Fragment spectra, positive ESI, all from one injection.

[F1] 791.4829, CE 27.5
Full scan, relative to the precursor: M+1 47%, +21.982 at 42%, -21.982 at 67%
746.7897 10
457.2330 59
455.2182 57 C23H36O7P+
359.2560 14 C21H36NaO3+
357.2391 37
337.2728 90 C21H37O3+
335.2564 93
234.0100 8
184.0739 16
120.9660 100
Interpretation: Ion formula C42H73NaO10P+; adduct and structure open. This ion alone may not settle the call. Retention 10.9 min.

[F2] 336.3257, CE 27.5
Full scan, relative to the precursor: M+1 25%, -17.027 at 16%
336.3247 24 C22H42NO+ (precursor)
319.2991 100 C22H39O+ (NH3 lost)
301.2895 37 C22H37+ (H2O + NH3 lost)
135.1167 27 C10H15+
123.1168 39 C9H15+
121.1009 29 C9H13+
109.1010 56 C8H13+
97.1010 49 C7H13+
95.0854 69 C7H11+
83.0854 52 C6H11+
81.0698 70 C6H9+
69.0699 49 C5H9+
67.0543 30 C5H7+
57.0702 26 C4H9+
Interpretation: Tentatively the lipid FA 22:2 amide (C22H41NO, [M+H]+). Retention 11.0 min.

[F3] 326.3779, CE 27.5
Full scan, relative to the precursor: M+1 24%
326.3774 100 C22H48N+ (precursor)
174.9922 7
98.9841 32
85.1012 15 C6H13+
71.0856 19 C5H11+
57.0702 18 C4H9+
Interpretation: Tentative composition C22H48N+. This spectrum alone may not be enough to confirm it. Retention 11.0 min.

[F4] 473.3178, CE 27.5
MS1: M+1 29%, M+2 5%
417.2549 23 C25H38O3P+ (C4H8 lost)
361.1918 100 C21H30O3P+
305.1301 14 C17H22O3P+
102.1275 5
Interpretation: Tentative composition C29H46O3P+. Retention 11.2 min.
Candidates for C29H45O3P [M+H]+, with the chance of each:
CC(C)(C)c1ccc(OP(C)(=O)Oc2ccc(C(C)(C)C)cc2C(C)(C)C)c(C(C)(C)C)c1 0.30
bis(2,4-ditert-butylphenyl) methyl phosphite, COP(Oc1ccc(C(C)(C)C)cc1C(C)(C)C)Oc1ccc(C(C)(C)C)cc1C(C)(C)C 0.11
Cc1cc(C(C)(C)C)c(OP(O)Oc2ccc(C(C)(C)C)cc2C(C)(C)C)c(C(C)(C)C)c1 0.04
Cc1cc(C(C)(C)C)cc(C(C)(C)C)c1OP(O)Oc1ccc(C(C)(C)C)cc1C(C)(C)C 0.03
none of these 0.52

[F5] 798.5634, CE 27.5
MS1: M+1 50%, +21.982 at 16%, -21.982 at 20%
184.0730 100
86.0965 4 C5H12N+
Interpretation: Ion C44H81NO9P+, likely [M+H]+ of C44H80NO9P; structure open. Retention 11.3 min.

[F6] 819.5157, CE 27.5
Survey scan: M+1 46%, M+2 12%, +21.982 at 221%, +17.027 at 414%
385.2723 39 C25H37O3+
337.2724 100 C21H37O3+
184.0725 29
147.1171 5 C11H15+
133.1014 6 C10H13+
131.0852 5 C10H11+
109.1013 5 C8H13+
107.0852 8 C8H11+
105.0699 5 C8H9+
95.0855 16 C7H11+
93.0698 7 C7H9+
81.0699 23 C6H9+
67.0544 12 C5H7+
Interpretation: Tentative composition C46H76O10P+. Retention 11.5 min.

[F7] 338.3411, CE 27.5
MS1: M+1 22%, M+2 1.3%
338.3408 100 C22H44NO+ (precursor)
321.3146 52 C22H41O+ (NH3 lost)
303.3038 51 C22H39+ (H2O + NH3 lost)
149.1325 39 C11H17+
135.1166 40 C10H15+
121.1010 33 C9H13+
111.1168 38 C8H15+
109.1010 40 C8H13+
97.1011 73 C7H13+
95.0854 61 C7H11+
83.0854 77 C6H11+
81.0699 45 C6H9+
69.0699 54 C5H9+
57.0702 45 C4H9+
Interpretation: Ion C22H44NO+, likely [M+H]+ of C22H43NO; structure open. Likely class: Fatty Acyls. Retention 11.5 min.

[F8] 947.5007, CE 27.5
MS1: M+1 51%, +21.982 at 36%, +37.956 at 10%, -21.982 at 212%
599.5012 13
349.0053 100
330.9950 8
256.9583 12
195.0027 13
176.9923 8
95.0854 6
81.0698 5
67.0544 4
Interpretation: By mass alone: 95.0854 C7H11+, 81.0698 C6H9+. Retention 11.6 min.

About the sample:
Acquired on: Thermo Q Exactive Orbitrap
Method: positive mode
Run type: pooled QC
Run details: sample source: Heart; chromatography: Reversed phase; Imtakt Cadenza CD-C18 (150 x 2.1mm, 3um); treatment: Control Diet
Dataset: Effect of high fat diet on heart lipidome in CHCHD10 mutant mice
